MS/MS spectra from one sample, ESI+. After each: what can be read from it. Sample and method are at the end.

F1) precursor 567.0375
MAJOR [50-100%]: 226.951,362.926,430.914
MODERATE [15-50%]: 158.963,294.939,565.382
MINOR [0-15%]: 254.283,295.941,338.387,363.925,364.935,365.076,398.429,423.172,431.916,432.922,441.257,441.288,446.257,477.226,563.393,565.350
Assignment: Likely inorganic or metal-containing ion. This scan alone may not settle the call. Confidence 0.73. Retention 650 s.

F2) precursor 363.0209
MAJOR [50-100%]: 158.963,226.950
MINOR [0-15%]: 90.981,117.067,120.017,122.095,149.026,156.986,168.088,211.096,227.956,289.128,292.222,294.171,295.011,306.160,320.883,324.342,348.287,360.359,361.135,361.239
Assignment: Likely inorganic or metal-containing ion. Confidence 0.80. Retention 700 s.

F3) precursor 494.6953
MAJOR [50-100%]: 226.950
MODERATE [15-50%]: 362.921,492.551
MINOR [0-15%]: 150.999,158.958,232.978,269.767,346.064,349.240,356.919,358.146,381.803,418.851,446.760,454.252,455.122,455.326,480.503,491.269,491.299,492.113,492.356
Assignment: Likely inorganic or metal-containing ion. This scan alone may not settle the call. Confidence 0.69. Retention 623 s.

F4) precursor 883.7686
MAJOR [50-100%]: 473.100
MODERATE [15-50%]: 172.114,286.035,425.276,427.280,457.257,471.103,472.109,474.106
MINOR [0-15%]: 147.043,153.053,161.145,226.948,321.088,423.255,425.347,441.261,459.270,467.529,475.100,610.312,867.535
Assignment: Best ion formula, uncertain: C52H103N2O8+. Another ion of the same compound would help confirm this. Retention 581 s.

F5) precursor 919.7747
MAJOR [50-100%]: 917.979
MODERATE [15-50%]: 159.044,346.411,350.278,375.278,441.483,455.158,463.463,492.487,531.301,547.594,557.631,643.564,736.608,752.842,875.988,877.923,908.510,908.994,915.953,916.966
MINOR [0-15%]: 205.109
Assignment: Best ion formula, uncertain: C60H103O6+. Retention 508 s.

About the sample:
Organism or sample type: Cyanobacteria
Acquired on: maXis
Preparation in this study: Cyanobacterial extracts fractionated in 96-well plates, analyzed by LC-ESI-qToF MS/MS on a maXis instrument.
Method: LC-ESI-qToF MS/MS, maXis
Data set: Cyanobacteria
MassIVE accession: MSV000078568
